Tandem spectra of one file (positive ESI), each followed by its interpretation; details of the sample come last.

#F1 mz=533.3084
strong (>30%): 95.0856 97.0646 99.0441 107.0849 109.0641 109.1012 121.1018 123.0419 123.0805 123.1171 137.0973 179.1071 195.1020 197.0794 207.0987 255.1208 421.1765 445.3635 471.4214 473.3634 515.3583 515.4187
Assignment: Best ion formula, uncertain: C28H46NaO8+. (p = 0.78). RT = 434 s.
Peak assignments: 255.1208 = C11H20NaO5+; 207.0987 = C10H16NaO3+; 197.0794 = C8H14NaO4+; 195.1020 = C11H15O3+; 179.1071 = C11H15O2+; 123.1171 = C9H15+; 123.0805 = C8H11O+; 123.0419 = C5H8NaO2+; 121.1018 = C9H13+; 109.1012 = C8H13+; 109.0641 = C7H9O+; 107.0849 = C8H11+; 99.0441 = C5H7O2+; 97.0646 = C6H9O+; 95.0856 = C7H11+

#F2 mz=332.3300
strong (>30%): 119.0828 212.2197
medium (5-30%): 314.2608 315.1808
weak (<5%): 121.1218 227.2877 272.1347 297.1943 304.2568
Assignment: The ion is C23H42N+. A better scan would help confirm this. Much of the strong signal is not assigned to this ion. RT = 448 s

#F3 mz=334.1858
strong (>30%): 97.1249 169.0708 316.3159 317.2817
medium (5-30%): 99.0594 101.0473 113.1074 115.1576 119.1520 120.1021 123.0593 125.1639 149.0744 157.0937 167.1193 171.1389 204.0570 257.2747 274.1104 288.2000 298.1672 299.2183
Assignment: Fragments with one fitting formula: 120.1021 C5H14NO2+, 113.1074 C6H13N2+. RT = 452 s

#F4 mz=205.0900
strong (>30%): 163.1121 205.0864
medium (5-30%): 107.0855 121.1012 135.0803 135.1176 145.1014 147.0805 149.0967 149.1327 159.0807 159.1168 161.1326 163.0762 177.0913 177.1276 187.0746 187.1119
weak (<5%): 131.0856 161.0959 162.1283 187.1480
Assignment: Fragments with one fitting formula: 159.1168 C12H15+. RT = 474 s

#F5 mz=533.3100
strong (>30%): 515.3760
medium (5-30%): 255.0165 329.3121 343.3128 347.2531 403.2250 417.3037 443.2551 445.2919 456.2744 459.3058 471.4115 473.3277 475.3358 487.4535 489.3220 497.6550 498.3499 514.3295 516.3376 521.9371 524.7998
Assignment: Best ion formula, uncertain: C30H45O8+. A better scan would help confirm this. Much of the strong signal is not assigned to this ion. RT = 476 s

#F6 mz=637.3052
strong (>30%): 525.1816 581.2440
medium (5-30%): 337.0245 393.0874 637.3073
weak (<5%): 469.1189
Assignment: Best ion formula, uncertain: C33H51O8P2+. Another ion of the same compound would help confirm this. (p = 0.70). RT = 481 s.
Peak assignments: 637.3073 = C33H51O8P2+ (precursor); 581.2440 = C29H43O8P2+ (loss of C4H8); 525.1816 = C25H35O8P2+; 469.1189 = C21H27O8P2+; 393.0874 = C15H23O8P2+; 337.0245 = C11H15O8P2+

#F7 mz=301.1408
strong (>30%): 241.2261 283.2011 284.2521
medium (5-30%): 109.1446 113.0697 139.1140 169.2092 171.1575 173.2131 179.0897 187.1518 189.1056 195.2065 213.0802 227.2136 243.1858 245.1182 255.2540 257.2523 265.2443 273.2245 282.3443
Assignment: Best ion formula, uncertain: C16H22NaO4+. Much of the strong signal is not assigned to this ion. RT = 496 s

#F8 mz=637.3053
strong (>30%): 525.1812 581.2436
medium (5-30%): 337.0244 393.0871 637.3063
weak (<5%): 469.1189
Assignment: Losses from the precursor: C4H8 to 581.2436. Formula candidates: C28H46N4NaO11+ (100% of fragment height). RT = 504 s

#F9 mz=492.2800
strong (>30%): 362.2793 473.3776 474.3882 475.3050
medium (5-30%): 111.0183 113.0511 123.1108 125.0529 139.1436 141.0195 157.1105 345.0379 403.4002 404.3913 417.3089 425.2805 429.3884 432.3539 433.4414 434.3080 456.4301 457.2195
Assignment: The ion is C23H42NO10+. A better scan would help confirm this. Much of the strong signal is not assigned to this ion. RT = 512 s

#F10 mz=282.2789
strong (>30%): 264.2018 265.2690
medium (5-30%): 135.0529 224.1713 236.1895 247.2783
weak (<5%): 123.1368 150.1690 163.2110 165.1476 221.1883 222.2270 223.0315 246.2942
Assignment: Best ion formula, uncertain: C18H36NO+. Much of the strong signal is not assigned to this ion. RT = 516 s

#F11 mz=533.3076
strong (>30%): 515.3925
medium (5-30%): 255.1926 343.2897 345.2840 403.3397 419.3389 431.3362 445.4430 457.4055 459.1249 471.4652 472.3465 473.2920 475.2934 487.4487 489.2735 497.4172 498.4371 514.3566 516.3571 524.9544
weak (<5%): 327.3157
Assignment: Best ion formula, uncertain: C28H46NaO8+. Much of the strong signal is not assigned to this ion. RT = 530 s

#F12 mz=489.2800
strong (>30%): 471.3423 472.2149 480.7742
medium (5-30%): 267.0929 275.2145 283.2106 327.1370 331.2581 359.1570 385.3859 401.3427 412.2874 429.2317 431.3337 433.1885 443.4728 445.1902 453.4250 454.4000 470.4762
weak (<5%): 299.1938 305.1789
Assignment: Best ion formula, uncertain: C26H42NaO7+. A better scan would help confirm this. Much of the strong signal is not assigned to this ion. RT = 551 s

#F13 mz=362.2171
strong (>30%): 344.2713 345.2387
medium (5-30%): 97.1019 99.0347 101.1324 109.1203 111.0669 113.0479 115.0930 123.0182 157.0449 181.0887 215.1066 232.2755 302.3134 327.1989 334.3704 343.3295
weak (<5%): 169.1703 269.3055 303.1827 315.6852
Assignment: Fragments with one fitting formula: 111.0669 C4H7N4+, 101.1324 C7H17+. RT = 557 s

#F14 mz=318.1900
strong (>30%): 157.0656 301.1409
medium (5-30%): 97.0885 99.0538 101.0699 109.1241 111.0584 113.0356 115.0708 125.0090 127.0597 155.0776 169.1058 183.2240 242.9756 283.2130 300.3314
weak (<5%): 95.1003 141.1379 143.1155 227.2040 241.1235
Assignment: The ion is C15H28NO6+. A better scan would help confirm this. Much of the strong signal is not assigned to this ion. RT = 558 s

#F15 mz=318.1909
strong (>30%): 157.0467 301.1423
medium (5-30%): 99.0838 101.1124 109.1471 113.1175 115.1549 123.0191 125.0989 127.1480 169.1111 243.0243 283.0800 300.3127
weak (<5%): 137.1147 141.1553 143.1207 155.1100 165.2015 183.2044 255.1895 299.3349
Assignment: The ion is C15H28NO6+. A better scan would help confirm this. Much of the strong signal is not assigned to this ion. RT = 602 s

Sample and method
Organism: Homo sapiens
Instrument: LTQ Orbitrap Velos
Preparation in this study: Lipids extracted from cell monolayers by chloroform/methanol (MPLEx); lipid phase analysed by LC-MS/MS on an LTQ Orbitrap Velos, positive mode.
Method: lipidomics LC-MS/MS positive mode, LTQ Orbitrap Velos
Material: hepatocarcinoma cell line cells
Time: 0 h
Treatment: mock infection (no virus)
Extract: chloroform/methanol lipid phase (MPLEx)
Title: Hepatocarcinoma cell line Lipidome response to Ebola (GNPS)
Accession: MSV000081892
